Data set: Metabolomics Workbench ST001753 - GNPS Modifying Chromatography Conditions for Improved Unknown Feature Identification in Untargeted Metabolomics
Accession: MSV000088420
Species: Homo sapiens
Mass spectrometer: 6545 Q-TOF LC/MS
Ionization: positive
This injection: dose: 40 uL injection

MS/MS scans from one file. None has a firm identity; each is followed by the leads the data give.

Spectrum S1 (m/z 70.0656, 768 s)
	42.0341=16% C2H4N+ (loss of C2H4)
	43.0551=5% C3H7+ (loss of HCN)
	44.0564=3%
	53.0390=2% C4H5+ (loss of NH3)
	68.0500=11%
	70.0653=100% C4H8N+ (precursor)
Best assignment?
Ion formula probably C4H8N+. Possibly formed in the source.

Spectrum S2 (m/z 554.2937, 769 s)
	44.0501=7% C2H6N+
	110.0705=32% C5H8N3+
	192.1121=8% C10H14N3O+
	209.1384=28% C9H21O5+
	237.1345=47% C11H17N4O2+
	238.1401=7%
	352.1652=17%
	423.1969=16% C18H27N6O6+ (loss of C6H13NO2)
	536.2812=8% C24H38N7O7+ (loss of H2O)
	554.2936=100% C24H40N7O8+ (precursor)
Which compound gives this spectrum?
C24H40N7O8+; most likely C24H39N7O8 as [M+H]+. No structure assigned. Likely class: Polypeptides.

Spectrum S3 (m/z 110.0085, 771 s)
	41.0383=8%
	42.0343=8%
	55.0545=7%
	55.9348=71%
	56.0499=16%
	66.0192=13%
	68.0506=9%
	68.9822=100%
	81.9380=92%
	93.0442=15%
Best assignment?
Likely inorganic or metal-containing ion.

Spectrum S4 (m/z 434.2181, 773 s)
	201.1273=1%
	258.1848=33% C17H24NO+ (loss of C6H8O6)
	259.1895=2%
	434.2170=100% C23H32NO7+ (precursor)
Best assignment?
[M+H]+ of C23H31NO7; a weak lead is dextrorphan O-glucuronide, CN1CCC23CCCCC2C1Cc1ccc(OC2OC(C(=O)O)C(O)C(O)C2O)cc13 or something close to it. Likely class: Morphinans.
Chance of each structure for C23H31NO7 [M+H]+: dextrorphan O-glucuronide, CN1CCC23CCCCC2C1Cc1ccc(OC2OC(C(=O)O)C(O)C(O)C2O)cc13 (0.68) | C[N+]1(C2OC(C(=O)[O-])C(O)C(O)C2O)CCC23CCCCC2C1Cc1ccc(O)cc13 (in silico) (0.03) | other (0.29)

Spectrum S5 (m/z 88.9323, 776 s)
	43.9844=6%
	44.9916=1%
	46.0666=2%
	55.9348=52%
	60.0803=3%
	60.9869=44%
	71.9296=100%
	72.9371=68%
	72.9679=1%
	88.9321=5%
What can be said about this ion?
Likely inorganic or metal-containing ion.

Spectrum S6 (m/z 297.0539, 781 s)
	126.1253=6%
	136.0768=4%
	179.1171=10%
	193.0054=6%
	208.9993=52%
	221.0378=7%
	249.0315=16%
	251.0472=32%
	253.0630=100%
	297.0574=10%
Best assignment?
Precursor loses CO2 to 253.0630, CH2O2 to 251.0472. No formula scored well. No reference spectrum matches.

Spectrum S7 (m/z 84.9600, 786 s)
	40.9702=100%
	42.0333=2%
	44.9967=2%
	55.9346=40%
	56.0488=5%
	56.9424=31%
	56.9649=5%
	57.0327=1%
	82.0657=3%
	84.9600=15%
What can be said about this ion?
Likely inorganic or metal-containing ion.

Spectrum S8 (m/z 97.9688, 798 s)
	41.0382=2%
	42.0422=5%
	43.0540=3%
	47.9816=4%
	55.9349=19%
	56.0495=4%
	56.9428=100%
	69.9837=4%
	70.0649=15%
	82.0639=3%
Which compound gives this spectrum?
Likely inorganic or metal-containing ion.
